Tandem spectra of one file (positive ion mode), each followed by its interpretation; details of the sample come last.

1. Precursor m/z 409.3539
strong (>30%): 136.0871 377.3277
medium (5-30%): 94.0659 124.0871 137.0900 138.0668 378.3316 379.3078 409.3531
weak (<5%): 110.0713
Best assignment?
Tentative composition C23H45N4O2+. Estimated probability 0.53. tR 559 s.
Annotated peaks: m/z 409.3531 C23H45N4O2+ precursor; m/z 379.3078 C21H39N4O2+ loss of C2H6; m/z 377.3277 C22H41N4O+ loss of CH4O; m/z 138.0668 C6H8N3O+; m/z 136.0871 C7H10N3+; m/z 124.0871 C6H10N3+; m/z 110.0713 C5H8N3+; m/z 94.0659 C6H8N+

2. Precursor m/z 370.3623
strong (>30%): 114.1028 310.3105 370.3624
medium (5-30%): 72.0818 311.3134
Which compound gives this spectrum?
Tentative composition C21H45N4O+. What was isolated is the M+1 isotope of that ion. Estimated probability 0.61. tR 588 s.

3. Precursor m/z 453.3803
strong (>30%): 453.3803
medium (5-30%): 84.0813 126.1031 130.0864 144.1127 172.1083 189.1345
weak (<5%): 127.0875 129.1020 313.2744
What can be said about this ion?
A weak lead: FA 18:1 amide of homoarginine, C25H48N4O3, [M+H]+. Estimated probability 0.65. tR 595 s.
Annotated peaks: m/z 453.3803 C25H49N4O3+ precursor; m/z 313.2744 C19H37O3+ loss of C6H12N4; m/z 189.1345 C7H17N4O2+; m/z 172.1083 C7H14N3O2+; m/z 144.1127 C6H14N3O+; m/z 130.0864 C6H12NO2+; m/z 129.1020 C6H13N2O+; m/z 127.0875 C6H11N2O+; m/z 126.1031 C6H12N3+; m/z 84.0813 C5H10N+

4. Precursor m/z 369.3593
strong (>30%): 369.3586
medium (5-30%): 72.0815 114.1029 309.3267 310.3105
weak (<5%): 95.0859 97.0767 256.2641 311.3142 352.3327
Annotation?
Likely formula C21H44N4O ([M+H]+, ion C21H45N4O+). Class: Carboximidic acids and derivatives. Estimated probability 0.97. tR 603 s.
Possible structures for C21H44N4O [M+H]+ (probability): N-[4-(diaminomethylideneamino)butyl]hexadecanamide, CCCCCCCCCCCCCCCC(=O)NCCCCN=C(N)N 18%; other 82%
Annotated peaks: m/z 369.3586 C21H45N4O+ precursor; m/z 352.3327 C21H42N3O+ loss of NH3; m/z 310.3105 C20H40NO+ loss of CH5N3; m/z 309.3267 C20H41N2+ loss of CH4N2O; m/z 256.2641 C16H34NO+ loss of C5H11N3; m/z 114.1029 C5H12N3+; m/z 97.0767 C5H9N2+; m/z 95.0859 C7H11+; m/z 72.0815 C4H10N+

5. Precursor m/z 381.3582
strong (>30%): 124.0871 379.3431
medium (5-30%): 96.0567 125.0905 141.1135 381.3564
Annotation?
Tentative composition C22H45N4O+. Another ion of the same compound would help confirm this. Estimated probability 0.55. tR 604 s.
Annotated peaks: m/z 381.3564 C22H45N4O+ precursor; m/z 141.1135 C6H13N4+; m/z 124.0871 C6H10N3+; m/z 96.0567 C4H6N3+

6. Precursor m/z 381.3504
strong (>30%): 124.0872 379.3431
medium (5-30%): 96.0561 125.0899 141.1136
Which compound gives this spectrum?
Likely formula C22H42N4O ([M+H]+, ion C22H43N4O+). What was isolated is the M+2 isotope of that ion. Estimated probability 0.74. tR 612 s.

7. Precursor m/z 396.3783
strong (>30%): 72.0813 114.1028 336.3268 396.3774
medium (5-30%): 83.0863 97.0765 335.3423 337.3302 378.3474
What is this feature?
Likely formula C23H46N4O ([M+H]+, ion C23H47N4O+). Class: Fatty Acyls. What was isolated is the M+1 isotope of that ion. Estimated probability 0.86. tR 632 s.

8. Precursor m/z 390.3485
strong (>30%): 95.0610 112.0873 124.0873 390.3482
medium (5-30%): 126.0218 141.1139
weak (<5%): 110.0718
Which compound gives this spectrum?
Tentatively histamine-C19:1, CCCCCCCCC=CCCCCCCCCC(=O)NCCc1ncc[nH]1 or a related isomer (C24H43N3O, [M+H]+). Estimated probability 0.70. tR 678 s.
Possible structures (probability): histamine-C19:1, CCCCCCCCC=CCCCCCCCCC(=O)NCCc1ncc[nH]1 as [M+H]+ 38%; 3-(1H-imidazol-5-yl)-2-(octadecylamino)propanoic acid, CCCCCCCCCCCCCCCCCCNC(Cc1cnc[nH]1)C(=O)O as [M+H-H2O]+ 3%; other 59%
Annotated peaks: m/z 390.3482 C24H44N3O+ precursor; m/z 124.0873 C6H10N3+; m/z 112.0873 C5H10N3+; m/z 110.0718 C5H8N3+; m/z 95.0610 C5H7N2+

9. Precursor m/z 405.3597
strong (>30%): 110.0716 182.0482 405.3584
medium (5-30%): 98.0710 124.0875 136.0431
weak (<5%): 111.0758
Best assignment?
Low-mass fragments fit 124.0875 C6H10N3+, 110.0716 C5H8N3+, 98.0710 C4H8N3+. Often a marker: 110.0716 (histidine immonium); isomers are possible. No formula scored well. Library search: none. tR 694 s.

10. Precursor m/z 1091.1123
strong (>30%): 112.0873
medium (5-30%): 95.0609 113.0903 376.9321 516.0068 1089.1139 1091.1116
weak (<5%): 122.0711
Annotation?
Low-mass fragments fit 112.0873 C5H10N3+, 95.0609 C5H7N2+. No formula scored well. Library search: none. tR 711 s.

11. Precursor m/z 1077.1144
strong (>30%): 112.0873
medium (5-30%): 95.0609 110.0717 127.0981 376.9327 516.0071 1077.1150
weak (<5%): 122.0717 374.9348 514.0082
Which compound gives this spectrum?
Low-mass fragments fit 127.0981 C5H11N4+, 112.0873 C5H10N3+, 110.0717 C5H8N3+, 95.0609 C5H7N2+. No formula scored well. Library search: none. tR 712 s.

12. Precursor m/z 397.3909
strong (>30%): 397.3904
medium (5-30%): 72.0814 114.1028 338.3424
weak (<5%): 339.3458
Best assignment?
Likely formula C23H48N4O ([M+H]+, ion C23H49N4O+). Estimated probability 0.78. tR 718 s.
Possible structures for C23H48N4O [M+H]+ (probability): N-[4-(diaminomethylideneamino)butyl]octadecanamide, CCCCCCCCCCCCCCCCCC(=O)NCCCCNC(=N)N (in silico) 9%; other 91%
Annotated peaks: m/z 397.3904 C23H49N4O+ precursor; m/z 338.3424 C22H44NO+ loss of CH5N3; m/z 114.1028 C5H12N3+; m/z 72.0814 C4H10N+

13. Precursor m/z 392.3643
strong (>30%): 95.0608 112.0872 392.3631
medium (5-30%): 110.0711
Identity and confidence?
Tentative composition C24H46N3O+. Estimated probability 0.87. tR 720 s.
Annotated peaks: m/z 392.3631 C24H46N3O+ precursor; m/z 112.0872 C5H10N3+; m/z 110.0711 C5H8N3+; m/z 95.0608 C5H7N2+

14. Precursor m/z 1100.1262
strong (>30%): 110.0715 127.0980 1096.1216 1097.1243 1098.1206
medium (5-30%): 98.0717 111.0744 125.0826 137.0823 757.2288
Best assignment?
Low-mass fragments fit 127.0980 C5H11N4+, 125.0826 C5H9N4+, 110.0715 C5H8N3+, 98.0717 C4H8N3+. Often a marker: 110.0715 (histidine immonium); isomers are possible. No formula scored well. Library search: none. tR 728 s.

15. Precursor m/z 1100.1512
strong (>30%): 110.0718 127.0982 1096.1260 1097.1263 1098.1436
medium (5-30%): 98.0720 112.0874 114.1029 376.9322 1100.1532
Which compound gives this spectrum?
Low-mass fragments fit 127.0982 C5H11N4+, 114.1029 C5H12N3+, 112.0874 C5H10N3+, 110.0718 C5H8N3+. Often a marker: 110.0718 (histidine immonium); isomers are possible. No formula scored well. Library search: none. tR 739 s.

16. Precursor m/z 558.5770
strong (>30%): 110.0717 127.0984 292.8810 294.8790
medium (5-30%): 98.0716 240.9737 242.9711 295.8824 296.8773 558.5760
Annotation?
Low-mass fragments fit 127.0984 C5H11N4+, 110.0717 C5H8N3+, 98.0716 C4H8N3+. Often a marker: 110.0717 (histidine immonium); isomers are possible. No formula scored well. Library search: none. tR 746 s.

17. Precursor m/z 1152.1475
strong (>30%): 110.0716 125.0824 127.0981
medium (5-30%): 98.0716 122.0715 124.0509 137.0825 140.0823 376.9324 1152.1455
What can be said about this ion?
Low-mass fragments fit 140.0823 C6H10N3O+, 137.0825 C6H9N4+, 127.0981 C5H11N4+, 125.0824 C5H9N4+, 124.0509 C5H6N3O+, 122.0715 C6H8N3+, 110.0716 C5H8N3+, 98.0716 C4H8N3+. Often a marker: 110.0716 (histidine immonium); isomers are possible. No formula scored well. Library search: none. tR 752 s.

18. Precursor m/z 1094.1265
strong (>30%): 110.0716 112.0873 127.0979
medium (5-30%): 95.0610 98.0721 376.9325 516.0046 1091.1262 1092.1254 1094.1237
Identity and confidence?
Low-mass fragments fit 127.0979 C5H11N4+, 112.0873 C5H10N3+, 110.0716 C5H8N3+, 95.0610 C5H7N2+. Often a marker: 110.0716 (histidine immonium); isomers are possible. No formula scored well. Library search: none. tR 754 s.

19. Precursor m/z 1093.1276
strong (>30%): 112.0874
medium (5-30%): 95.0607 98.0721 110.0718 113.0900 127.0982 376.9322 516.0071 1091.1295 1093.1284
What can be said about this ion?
Low-mass fragments fit 127.0982 C5H11N4+, 112.0874 C5H10N3+, 110.0718 C5H8N3+, 95.0607 C5H7N2+. Often a marker: 110.0718 (histidine immonium); isomers are possible. No formula scored well. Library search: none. tR 758 s.

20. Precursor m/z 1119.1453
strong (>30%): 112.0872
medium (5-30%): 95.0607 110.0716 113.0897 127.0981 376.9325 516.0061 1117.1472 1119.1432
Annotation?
Low-mass fragments fit 127.0981 C5H11N4+, 112.0872 C5H10N3+, 110.0716 C5H8N3+, 95.0607 C5H7N2+. Often a marker: 110.0716 (histidine immonium); isomers are possible. No formula scored well. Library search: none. tR 774 s.

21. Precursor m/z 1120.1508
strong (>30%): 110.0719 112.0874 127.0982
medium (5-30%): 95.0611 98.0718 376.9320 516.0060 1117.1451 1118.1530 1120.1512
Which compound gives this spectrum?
Low-mass fragments fit 127.0982 C5H11N4+, 112.0874 C5H10N3+, 95.0611 C5H7N2+. No formula scored well. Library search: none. tR 778 s.

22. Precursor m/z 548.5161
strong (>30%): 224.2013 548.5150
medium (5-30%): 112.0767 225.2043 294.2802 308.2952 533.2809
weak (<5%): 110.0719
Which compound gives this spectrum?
Low-mass fragments fit 112.0767 C6H10NO+. Candidate ion formulas, none certain: C34H66N3O2+ 0.16. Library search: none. tR 784 s.

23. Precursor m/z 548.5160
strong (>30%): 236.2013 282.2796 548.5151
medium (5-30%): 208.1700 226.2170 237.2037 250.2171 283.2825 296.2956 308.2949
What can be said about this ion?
Candidate ion formulas, none certain: C34H66N3O2+ 0.22. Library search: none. tR 822 s.

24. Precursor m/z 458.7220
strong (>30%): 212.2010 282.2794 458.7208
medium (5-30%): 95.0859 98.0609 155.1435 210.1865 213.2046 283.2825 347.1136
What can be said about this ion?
Low-mass fragments fit 155.1435 C10H19O+, 98.0609 C5H8NO+, 95.0859 C7H11+. No formula scored well. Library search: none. tR 864 s.

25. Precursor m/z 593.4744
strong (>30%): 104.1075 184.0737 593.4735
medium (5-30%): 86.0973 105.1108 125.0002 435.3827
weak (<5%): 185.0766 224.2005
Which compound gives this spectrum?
Probably LPC O-24:1, C32H66NO6P, as [M+H]+. What was isolated is the M+1 isotope of that ion. Estimated probability 0.86. tR 932 s.

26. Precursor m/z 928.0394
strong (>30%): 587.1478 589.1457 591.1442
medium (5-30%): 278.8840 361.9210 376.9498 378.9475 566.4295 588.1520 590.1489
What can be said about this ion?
No formula scored well. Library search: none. tR 938 s.

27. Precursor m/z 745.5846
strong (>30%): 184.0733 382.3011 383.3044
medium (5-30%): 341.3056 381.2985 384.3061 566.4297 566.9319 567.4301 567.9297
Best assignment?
Tentative composition C41H82N2O7P+. Another ion of the same compound would help confirm this. Estimated probability 0.60. tR 938 s.
Annotated peaks: m/z 383.3044 C18H44N2O4P+; m/z 341.3056 C21H41O3+; m/z 184.0733 C5H15NO4P+

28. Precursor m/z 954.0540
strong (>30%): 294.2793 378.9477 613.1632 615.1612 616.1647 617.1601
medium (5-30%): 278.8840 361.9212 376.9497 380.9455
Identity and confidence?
No formula scored well. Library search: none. tR 953 s.

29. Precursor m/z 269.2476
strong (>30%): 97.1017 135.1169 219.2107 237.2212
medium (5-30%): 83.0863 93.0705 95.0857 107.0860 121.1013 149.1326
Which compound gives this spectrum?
Ion formula C17H33O2+; adduct and structure open. Class: Fatty Acyls. Estimated probability 1.00. tR 975 s.
Annotated peaks: m/z 237.2212 C16H29O+ loss of CH4O; m/z 219.2107 C16H27+ loss of CH6O2; m/z 135.1169 C10H15+ loss of C7H18O2; m/z 121.1013 C9H13+ loss of C8H20O2; m/z 107.0860 C8H11+ loss of C9H22O2; m/z 97.1017 C7H13+ loss of C10H20O2; m/z 95.0857 C7H11+ loss of C10H22O2; m/z 93.0705 C7H9+ loss of C10H24O2; m/z 83.0863 C6H11+ loss of C11H22O2

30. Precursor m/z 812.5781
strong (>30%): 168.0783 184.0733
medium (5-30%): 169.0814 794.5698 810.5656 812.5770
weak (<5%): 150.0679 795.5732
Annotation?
Tentative composition C45H83NO9P+. tR 987 s.
Annotated peaks: m/z 812.5770 C45H83NO9P+ precursor; m/z 794.5698 C45H81NO8P+ loss of H2O; m/z 184.0733 C5H15NO4P+; m/z 168.0783 C5H15NO3P+

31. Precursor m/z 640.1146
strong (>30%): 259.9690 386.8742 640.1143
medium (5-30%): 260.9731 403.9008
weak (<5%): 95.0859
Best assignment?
Likely inorganic or metal-containing ion. Estimated probability 0.65. tR 1001 s.

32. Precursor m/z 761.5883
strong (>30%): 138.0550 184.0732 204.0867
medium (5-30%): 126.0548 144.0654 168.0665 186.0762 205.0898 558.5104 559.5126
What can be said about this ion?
Mass differences fit C8H13NO5 to 558.5104. Low-mass fragments fit 168.0665 C8H10NO3+, 144.0654 C6H10NO3+. No formula scored well. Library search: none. tR 1002 s.

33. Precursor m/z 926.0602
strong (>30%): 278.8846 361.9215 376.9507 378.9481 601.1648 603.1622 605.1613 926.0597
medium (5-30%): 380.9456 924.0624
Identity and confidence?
No formula scored well. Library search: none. tR 1024 s.

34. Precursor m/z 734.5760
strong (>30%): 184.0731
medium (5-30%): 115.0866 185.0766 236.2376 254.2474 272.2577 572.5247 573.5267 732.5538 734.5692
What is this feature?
Mass differences fit C6H10O5 to 572.5247. Low-mass fragments fit 115.0866 C5H11N2O+. No formula scored well. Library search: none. tR 1028 s.

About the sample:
Species: Suberea (sponge)
Extract: dichloromethane-methanol (1:1)
Setting: Solomon Islands
Method: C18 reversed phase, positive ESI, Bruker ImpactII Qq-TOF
Material: frozen sponge tissue
Project: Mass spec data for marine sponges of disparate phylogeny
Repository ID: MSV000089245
